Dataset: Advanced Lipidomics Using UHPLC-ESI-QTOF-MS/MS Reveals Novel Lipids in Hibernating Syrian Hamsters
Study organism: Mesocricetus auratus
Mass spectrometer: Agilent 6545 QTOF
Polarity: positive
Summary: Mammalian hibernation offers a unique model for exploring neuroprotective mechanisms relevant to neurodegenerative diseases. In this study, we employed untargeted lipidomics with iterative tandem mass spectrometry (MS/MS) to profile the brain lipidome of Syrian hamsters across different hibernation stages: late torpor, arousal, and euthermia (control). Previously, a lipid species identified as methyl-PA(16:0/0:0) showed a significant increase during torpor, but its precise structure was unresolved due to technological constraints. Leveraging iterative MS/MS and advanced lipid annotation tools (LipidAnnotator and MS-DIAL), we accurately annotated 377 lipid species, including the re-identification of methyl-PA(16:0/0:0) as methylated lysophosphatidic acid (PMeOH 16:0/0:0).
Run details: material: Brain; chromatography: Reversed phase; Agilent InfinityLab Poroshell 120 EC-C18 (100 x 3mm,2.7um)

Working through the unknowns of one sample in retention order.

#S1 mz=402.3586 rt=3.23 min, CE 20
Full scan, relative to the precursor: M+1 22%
402.358	31	C23H48NO4+ (precursor)
370.334	5
352.320	17	C22H42NO2+ (CH6O2 lost)
298.297	5
283.262	100	C18H35O2+ (C5H13NO2 lost)
241.234	8
229.160	6
129.017	7
128.071	8	C6H10NO2+
87.044	5	C4H7O2+
86.060	62	C4H8NO+
68.049	7	C4H6N+
59.061	17
58.064	9	C3H8N+
Best ion formula, uncertain: C23H48NO4+. Estimated probability 0.78.

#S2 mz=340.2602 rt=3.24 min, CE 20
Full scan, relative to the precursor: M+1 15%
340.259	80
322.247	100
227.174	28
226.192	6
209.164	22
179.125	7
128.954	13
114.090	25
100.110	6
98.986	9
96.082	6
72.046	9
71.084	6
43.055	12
Ion formula C18H34N3O3+; adduct and structure open. This scan alone may not settle the call.

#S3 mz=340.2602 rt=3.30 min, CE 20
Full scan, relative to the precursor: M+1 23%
340.258	100	C18H34N3O3+ (precursor)
323.253	8
322.248	64	C18H32N3O2+ (H2O lost)
227.174	11
226.192	8	C12H24N3O+ (C6H10O2 lost)
223.142	8
213.192	3
209.165	38	C12H21N2O+ (C6H13NO2 lost)
199.026	5
114.090	10	C6H12NO+
113.107	17	C6H13N2+
96.079	8
60.081	3	C3H10N+
55.055	5
Tentatively O=C1CCCCCNC(=O)CCCCCNC(=O)CCCCCN1 or a related isomer (C18H33N3O3, [M+H]+). Estimated probability 0.52.
Chance of each structure for C18H33N3O3 [M+H]+: O=C1CCCCCNC(=O)CCCCCNC(=O)CCCCCN1 (42%); none of these (58%)

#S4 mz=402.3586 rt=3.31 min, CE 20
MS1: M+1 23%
402.358	15	C23H48NO4+ (precursor)
370.332	8	C22H44NO3+ (CH4O lost)
283.262	100	C18H35O2+ (C5H13NO2 lost)
214.142	5
139.003	9
135.080	5	C9H11O+
129.056	8
127.111	9	C8H15O+
111.116	7	C8H15+
103.038	4	C4H7O3+
89.060	7
87.041	6
86.061	9	C4H8NO+
60.057	5
Best ion formula, uncertain: C23H48NO4+. Estimated probability 0.78.

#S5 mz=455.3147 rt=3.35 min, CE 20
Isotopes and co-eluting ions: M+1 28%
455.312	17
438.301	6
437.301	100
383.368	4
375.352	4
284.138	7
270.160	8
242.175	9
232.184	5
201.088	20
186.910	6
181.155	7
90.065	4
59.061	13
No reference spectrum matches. Candidate ion formulas, none certain: C25H39N6O2+, score 0.13. Small ions: 59.061 C2H7N2+.

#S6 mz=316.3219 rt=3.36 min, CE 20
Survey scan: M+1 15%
316.319	100	C19H42NO2+ (precursor)
149.057	4
106.086	48	C4H12NO2+
104.992	6
88.076	15	C4H10NO+
83.088	5
71.084	6
59.062	2
58.064	3	C3H8N+
57.070	5	C4H9+
43.056	2
Ion formula C19H42NO2+; adduct and structure open. Estimated probability 0.94.
Chance of each structure: FA 19:0, CCCCCCCCCCCCCCCCCCC(=O)O as [M+NH4]+ (30%); 2-[2-hydroxyethyl(pentadecyl)amino]ethanol, CCCCCCCCCCCCCCCN(CCO)CCO as [M+H]+ (10%); Methyl stearate, CCCCCCCCCCCCCCCCCC(=O)OC as [M+NH4]+ (8%); none of these (52%)

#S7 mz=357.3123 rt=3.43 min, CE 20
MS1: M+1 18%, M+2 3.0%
357.310	100	C20H41N2O3+ (precursor)
297.278	54	C19H37O2+ (CH4N2O lost)
282.280	55	C18H36NO+ (C2H5NO2 lost)
264.266	22
117.066	22	C4H9N2O2+
87.055	30	C3H7N2O+
85.100	24	C6H13+
85.038	38
74.060	48	C3H8NO+
71.085	24	C5H11+
67.054	35	C5H7+
60.044	51	C2H6NO+
57.070	36	C4H9+
44.050	86	C2H6N+
Best ion formula, uncertain: C20H41N2O3+. Estimated probability 0.78.

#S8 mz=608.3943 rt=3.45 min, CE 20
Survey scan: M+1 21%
608.390	48	C30H59NO9P+ (precursor)
550.339	14
549.337	5
537.346	10
526.285	15
509.333	5
477.220	5
439.337	8
351.147	7
342.305	9
217.107	11	C10H17O5+
184.072	100	C9H12O4+•
124.998	12
59.062	10
Best ion formula, uncertain: C30H59NO9P+. Estimated probability 0.71.

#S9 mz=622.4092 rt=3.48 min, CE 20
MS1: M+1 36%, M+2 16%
622.407	37	C31H61NO9P+ (precursor)
577.146	4
496.401	4
481.354	18	C28H49O6+ (C3H12NO3P lost)
477.205	3
461.384	8	C26H53O6+ (C5H8NO3P lost)
270.155	4
231.126	6
231.089	4
184.073	100	C5H15NO4P+
155.009	5
86.096	6	C5H12N+
59.059	8
44.049	5	C2H6N+
Tentatively the lipid PC 23:1;O (C31H60NO9P, [M+H]+). Estimated probability 0.61.

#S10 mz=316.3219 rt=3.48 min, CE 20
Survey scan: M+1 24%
316.321	100	C19H42NO2+ (precursor)
288.172	3
255.230	2
229.122	3
106.086	39	C4H12NO2+
88.077	9
88.049	6
85.102	2
71.087	5
62.061	4
59.059	6
57.071	17	C4H9+
44.049	2	C2H6N+
43.056	2
Ion formula C19H42NO2+; adduct and structure open. This scan alone may not settle the call. Estimated probability 0.92.
Chance of each structure: FA 19:0, CCCCCCCCCCCCCCCCCCC(=O)O as [M+NH4]+ (30%); 2-[2-hydroxyethyl(pentadecyl)amino]ethanol, CCCCCCCCCCCCCCCN(CCO)CCO as [M+H]+ (8%); Methyl stearate, CCCCCCCCCCCCCCCCCC(=O)OC as [M+NH4]+ (7%); none of these (55%)

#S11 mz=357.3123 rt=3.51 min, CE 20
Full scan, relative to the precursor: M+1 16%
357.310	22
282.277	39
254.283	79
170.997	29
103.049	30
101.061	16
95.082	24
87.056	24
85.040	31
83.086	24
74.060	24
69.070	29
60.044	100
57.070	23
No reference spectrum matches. Formula: undetermined. Small ions: 87.056 C3H7N2O+, 85.040 C3H5N2O+, 83.086 C6H11+, 74.060 C3H8NO+, 69.070 C5H9+, 60.044 C2H6NO+, 57.070 C4H9+.

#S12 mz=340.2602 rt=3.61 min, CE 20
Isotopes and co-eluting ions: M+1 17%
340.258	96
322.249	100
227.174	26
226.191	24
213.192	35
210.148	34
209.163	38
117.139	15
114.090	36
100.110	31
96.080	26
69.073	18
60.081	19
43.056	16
Best ion formula, uncertain: C18H34N3O3+. This scan alone may not settle the call.

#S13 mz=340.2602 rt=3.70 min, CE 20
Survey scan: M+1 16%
340.259	66	C18H34N3O3+ (precursor)
322.250	100	C18H32N3O2+ (H2O lost)
227.176	17	C12H23N2O2+ (C6H11NO lost)
226.193	18
213.196	17	C12H25N2O+ (C6H9NO2 lost)
209.163	37
170.041	2
115.075	7	C6H11O2+
114.089	4
113.107	12	C6H13N2+
94.064	5
69.073	6
59.061	3
57.069	2
Likely formula C18H33N3O3 ([M+H]+, ion C18H34N3O3+). Estimated probability 0.83.
Chance of each structure for C18H33N3O3 [M+H]+: O=C1CCCCCNC(=O)CCCCCNC(=O)CCCCCN1 (20%); O=C1CCCCCNC(=O)CCCCC(=O)NCCCCCCN1 (in silico) (15%); none of these (65%)

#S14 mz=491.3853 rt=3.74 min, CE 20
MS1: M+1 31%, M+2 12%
491.387	2	C29H51N2O4+ (precursor)
474.269	3
445.323	2
418.268	4
414.834	3
342.936	2
340.910	2
235.186	5
174.074	3
147.080	4	C10H11O+
133.088	3
128.954	2
59.061	100	C2H7N2+
Best ion formula, uncertain: C29H51N2O4+. This ion alone may not settle the call. Estimated probability 0.78.

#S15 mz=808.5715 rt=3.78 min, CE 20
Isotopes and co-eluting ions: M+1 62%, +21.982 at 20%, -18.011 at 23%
808.570	100	C42H83NO11P+ (precursor)
790.566	14
772.557	6
664.447	8
613.321	8
552.332	8
478.329	8	C24H49NO6P+
333.120	4
319.264	9
249.053	7
185.082	6
184.074	78	C5H15NO4P+
59.072	5
59.062	21
Probably PC 34:1;O3, C42H82NO11P, as [M+H]+. Estimated probability 0.73.

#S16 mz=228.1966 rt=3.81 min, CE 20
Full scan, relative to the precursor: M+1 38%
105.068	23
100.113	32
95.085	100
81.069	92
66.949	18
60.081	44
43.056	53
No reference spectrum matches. Formula: undetermined. Small ions: 95.085 C7H11+, 60.081 C3H10N+.

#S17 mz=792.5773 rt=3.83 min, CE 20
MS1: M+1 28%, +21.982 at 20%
792.575	83	C42H83NO10P+ (precursor)
780.405	4
775.567	4
774.563	24	C42H81NO9P+ (H2O lost)
756.549	13
666.303	4
536.334	11	C26H51NO8P+
418.156	4
267.161	7
229.138	6
185.077	4
184.073	100	C5H15NO4P+
120.987	5
59.059	20
Probably PC 34:1;O2, C42H82NO10P, as [M+H]+. This scan alone may not settle the call. Estimated probability 0.88.

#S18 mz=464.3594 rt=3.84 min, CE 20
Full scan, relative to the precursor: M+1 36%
444.885	6
406.334	2
351.127	5
298.279	6
194.152	7
171.927	2
171.137	100	C10H19O2+
137.040	8
116.073	7
77.060	3
64.979	3
59.060	3
57.071	7	C4H9+
Best ion formula, uncertain: C24H50NO7+. The call may need more than this one scan. Estimated probability 0.80.
Chance of each structure for C24H46O7 [M+NH4]+: Tetraethylene glycol di(2-ethylhexanoate), CCCCC(CC)C(=O)OCCOCCOCCOCCOC(=O)C(CC)CCCC (48%); 2-[2-[2-(2-octanoyloxyethoxy)ethoxy]ethoxy]ethyl octanoate, CCCCCCCC(=O)OCCOCCOCCOCCOC(=O)CCCCCCC (3%); none of these (49%)

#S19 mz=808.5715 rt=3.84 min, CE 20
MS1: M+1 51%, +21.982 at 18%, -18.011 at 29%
808.569	94	C42H83NO11P+ (precursor)
790.559	11	C42H81NO10P+ (H2O lost)
773.545	10
772.545	8	C42H79NO9P+ (2 H2O lost)
754.416	3
749.430	3
697.491	4
639.498	4
597.322	7
591.379	5
184.073	100	C5H15NO4P+
142.945	7
100.887	6
59.061	8
Best ion formula, uncertain: C42H83NO11P+. Estimated probability 0.56.
Chance of each structure: CCCCCCCCCCCCCCCC(=O)OCC(COP(=O)([O-])OCC[N+](C)(C)C)OC(=O)CCCCCCCC1OOC(CCCCCCCC)O1 as [M+H]+ (30%); CCCCCCCCCCCCCCCC(=O)OCC(COP(=O)(O)OCC[N+](C)(C)C)OC(=O)CCCCCCCC1OOOC1CCCCCCCC as [M]+ (4%); none of these (66%)

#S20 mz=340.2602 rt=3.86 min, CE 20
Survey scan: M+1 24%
340.261	52	C18H34N3O3+ (precursor)
323.252	5
322.249	100	C18H32N3O2+ (H2O lost)
304.234	5
227.176	24	C12H23N2O2+ (C6H11NO lost)
226.190	8
213.194	9
210.149	9	C12H20NO2+ (C6H14N2O lost)
209.164	35	C12H21N2O+ (C6H13NO2 lost)
196.168	5
186.912	10
114.091	26	C6H12NO+
100.110	7
96.079	12
Likely formula C18H33N3O3 ([M+H]+, ion C18H34N3O3+). Estimated probability 0.83.
Chance of each structure for C18H33N3O3 [M+H]+: O=C1CCCCCNC(=O)CCCCCNC(=O)CCCCCN1 (20%); O=C1CCCCCNC(=O)CCCCC(=O)NCCCCCCN1 (in silico) (15%); none of these (65%)

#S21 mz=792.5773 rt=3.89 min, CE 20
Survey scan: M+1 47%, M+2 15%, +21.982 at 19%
792.573	69	C42H83NO10P+ (precursor)
775.566	5
774.561	36	C42H81NO9P+ (H2O lost)
757.553	5
756.550	5
680.412	4
651.429	4
593.824	4
318.160	5
309.282	11
293.151	4	C13H26O5P+
292.996	3
184.073	100	C5H15NO4P+
57.070	5	C4H9+
Probably PC 34:1;O2, C42H82NO10P, as [M+H]+. Estimated probability 0.76.

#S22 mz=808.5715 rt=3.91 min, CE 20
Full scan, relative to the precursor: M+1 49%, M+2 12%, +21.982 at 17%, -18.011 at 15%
808.570	100	C42H83NO11P+ (precursor)
791.564	2
790.566	12
774.566	3
772.548	5	C42H79NO9P+ (2 H2O lost)
637.425	2
519.369	4
378.713	2
185.077	3
184.073	85	C5H15NO4P+
184.018	3
117.116	3
94.078	2
57.033	2
Likely formula C42H82NO11P ([M+H]+, ion C42H83NO11P+). Class: Glycerophospholipids. Estimated probability 0.70.
Chance of each structure: CCCCCCCCCCCCCCCC(=O)OCC(COP(=O)([O-])OCC[N+](C)(C)C)OC(=O)CCCCCCCC1OOC(CCCCCCCC)O1 as [M+H]+ (43%); CCCCCCCCCCCCCCCC(=O)OCC(COP(=O)(O)OCC[N+](C)(C)C)OC(=O)CCCCCCCC1OOOC1CCCCCCCC as [M]+ (5%); none of these (52%)

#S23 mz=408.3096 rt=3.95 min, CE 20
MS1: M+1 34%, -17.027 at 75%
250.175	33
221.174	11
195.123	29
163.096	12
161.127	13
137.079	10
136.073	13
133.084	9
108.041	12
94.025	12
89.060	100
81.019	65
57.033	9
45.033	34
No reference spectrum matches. Formula: undetermined. Small ions: 89.060 C4H9O2+, 57.033 C3H5O+.

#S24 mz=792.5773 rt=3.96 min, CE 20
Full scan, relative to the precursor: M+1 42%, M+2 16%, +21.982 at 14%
792.574	100	C42H83NO10P+ (precursor)
775.571	6
774.563	51	C42H81NO9P+ (H2O lost)
774.481	3
757.550	4
756.554	23	C42H79NO8P+ (2 H2O lost)
627.807	2
617.494	2
588.584	4
184.073	91	C5H15NO4P+
124.998	6
113.093	5
86.098	3
59.059	3
Probably PC 34:1;O2, C42H82NO10P, as [M+H]+. Estimated probability 0.90.

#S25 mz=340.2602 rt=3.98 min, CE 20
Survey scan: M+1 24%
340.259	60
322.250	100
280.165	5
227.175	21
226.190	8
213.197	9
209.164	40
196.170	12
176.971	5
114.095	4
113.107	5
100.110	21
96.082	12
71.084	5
Best ion formula, uncertain: C18H34N3O3+. The call may need more than this one scan.

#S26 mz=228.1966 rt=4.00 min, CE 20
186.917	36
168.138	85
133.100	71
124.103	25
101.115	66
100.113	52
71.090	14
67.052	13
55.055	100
Best ion formula, uncertain: C13H26NO2+.

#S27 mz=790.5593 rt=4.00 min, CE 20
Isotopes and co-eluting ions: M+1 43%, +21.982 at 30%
790.561	100	C42H81NO10P+ (precursor)
772.547	17	C42H79NO9P+ (H2O lost)
740.512	5
641.372	6
605.478	5	C37H65O6+ (C5H16NO4P lost)
339.289	7	C21H39O3+
301.210	6
184.073	97	C5H15NO4P+
125.060	5	C7H9O2+
125.001	9
104.107	10	C5H14NO+
89.059	6
79.053	6
59.061	13
Tentatively the lipid PC 34:2;O2 (C42H80NO10P, [M+H]+). Estimated probability 0.56.

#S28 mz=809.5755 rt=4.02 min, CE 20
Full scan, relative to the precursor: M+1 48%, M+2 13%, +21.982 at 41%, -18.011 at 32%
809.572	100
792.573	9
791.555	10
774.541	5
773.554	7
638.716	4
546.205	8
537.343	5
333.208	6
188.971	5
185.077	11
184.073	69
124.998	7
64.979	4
Best ion formula, uncertain: C42H83NO11P+. What was isolated is the M+1 isotope of that ion. Estimated probability 0.76.

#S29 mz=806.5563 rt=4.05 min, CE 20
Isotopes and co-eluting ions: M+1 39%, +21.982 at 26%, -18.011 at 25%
806.550	100	C42H81NO11P+ (precursor)
788.537	16
730.453	5
703.083	5
702.475	8
702.429	5
665.433	6
624.381	7
476.382	7
374.867	9
309.281	9
185.073	14
184.073	65	C5H15NO4P+
45.032	7	C2H5O+
Best ion formula, uncertain: C42H81NO11P+. Estimated probability 0.53.
